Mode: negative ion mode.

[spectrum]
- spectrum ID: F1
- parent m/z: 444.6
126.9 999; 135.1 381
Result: Reads as inorganic or metal-containing ion. This scan alone may not settle the call. tR 298 s.

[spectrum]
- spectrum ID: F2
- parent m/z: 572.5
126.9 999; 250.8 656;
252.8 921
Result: Reads as inorganic or metal-containing ion. This scan alone may not settle the call. tR 357 s.

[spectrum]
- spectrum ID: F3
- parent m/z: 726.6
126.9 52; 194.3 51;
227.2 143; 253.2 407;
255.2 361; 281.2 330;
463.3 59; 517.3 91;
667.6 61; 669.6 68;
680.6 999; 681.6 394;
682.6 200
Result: The ion is C43H84NO7-. This scan alone may not settle the call. tR 662 s.

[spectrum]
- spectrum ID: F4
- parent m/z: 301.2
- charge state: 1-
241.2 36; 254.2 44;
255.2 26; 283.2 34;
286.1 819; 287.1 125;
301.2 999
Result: Tentative composition C22H21O-. This scan alone may not settle the call. tR 498 s.
Ranked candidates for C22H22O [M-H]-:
2,4-bis(1-phenylethyl)phenol, CC(c1ccccc1)c1ccc(O)c(C(C)c2ccccc2)c1 20%
2-[(1S)-1-phenylethyl]-6-[(1R)-1-phenylethyl]phenol, CC(c1ccccc1)c1cccc(C(C)c2ccccc2)c1O 3%
other 77%

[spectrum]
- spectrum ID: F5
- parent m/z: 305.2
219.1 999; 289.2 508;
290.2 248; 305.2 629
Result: Tentative composition C15H29O6-. This scan alone may not settle the call. tR 485 s.

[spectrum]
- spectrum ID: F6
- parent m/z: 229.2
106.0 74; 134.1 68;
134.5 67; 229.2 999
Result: The ion is C16H21O-. This scan alone may not settle the call. tR 505 s.

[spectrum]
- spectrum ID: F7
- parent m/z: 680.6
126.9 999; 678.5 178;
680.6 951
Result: Tentative composition C42H82NO5-. This scan alone may not settle the call. tR 667 s.

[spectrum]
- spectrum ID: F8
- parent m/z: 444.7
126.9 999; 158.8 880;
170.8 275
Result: Reads as inorganic or metal-containing ion. This scan alone may not settle the call. tR 309 s.

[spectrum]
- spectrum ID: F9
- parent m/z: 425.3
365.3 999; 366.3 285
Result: Tentative composition C28H41O3-. This scan alone may not settle the call. tR 639 s.

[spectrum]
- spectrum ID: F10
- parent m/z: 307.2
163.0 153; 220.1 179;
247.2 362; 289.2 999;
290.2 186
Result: The ion is C19H31O3-. This scan alone may not settle the call. tR 496 s.

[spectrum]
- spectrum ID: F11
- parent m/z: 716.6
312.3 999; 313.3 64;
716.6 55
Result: Tentative composition C42H83ClNO5-. This ion alone may not settle the call. tR 666 s.

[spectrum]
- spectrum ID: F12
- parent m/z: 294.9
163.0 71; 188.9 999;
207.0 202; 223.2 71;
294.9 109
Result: Reads as inorganic or metal-containing ion. This scan alone may not settle the call. tR 724 s.

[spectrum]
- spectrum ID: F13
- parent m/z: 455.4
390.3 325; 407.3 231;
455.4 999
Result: Tentative composition C30H47O3-. This scan alone may not settle the call. tR 535 s.

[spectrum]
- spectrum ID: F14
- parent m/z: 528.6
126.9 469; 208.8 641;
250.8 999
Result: Reads as inorganic or metal-containing ion. This scan alone may not settle the call. tR 365 s.

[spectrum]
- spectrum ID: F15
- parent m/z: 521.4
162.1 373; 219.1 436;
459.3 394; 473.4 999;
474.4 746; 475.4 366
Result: Tentative composition C28H55O8-. What was isolated is the M+2 isotope of that ion. tR 598 s.

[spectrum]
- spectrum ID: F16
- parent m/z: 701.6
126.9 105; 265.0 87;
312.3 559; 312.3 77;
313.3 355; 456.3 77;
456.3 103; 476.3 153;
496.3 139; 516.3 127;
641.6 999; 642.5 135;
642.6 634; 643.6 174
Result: Tentative composition C41H81O8-. This ion alone may not settle the call. tR 605 s.

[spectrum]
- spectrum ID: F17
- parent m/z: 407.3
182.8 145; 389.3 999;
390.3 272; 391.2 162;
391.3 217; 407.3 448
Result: Tentative composition C20H39O8-. May be an in-source fragment. tR 484 s.

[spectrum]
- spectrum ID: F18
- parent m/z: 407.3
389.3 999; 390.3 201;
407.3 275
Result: Tentative composition C20H39O8-. This scan alone may not settle the call. tR 540 s.

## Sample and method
Organism or sample type: Asparagopsis taxiformis
MS platform: Bruker timsTOF
Study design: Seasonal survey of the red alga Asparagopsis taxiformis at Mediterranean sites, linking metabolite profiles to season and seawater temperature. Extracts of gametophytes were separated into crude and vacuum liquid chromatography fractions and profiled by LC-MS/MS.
Material: gametophyte thalli
Time: Winter
Sampling year: 2023
This injection: sample source: sample; month: 2
Study: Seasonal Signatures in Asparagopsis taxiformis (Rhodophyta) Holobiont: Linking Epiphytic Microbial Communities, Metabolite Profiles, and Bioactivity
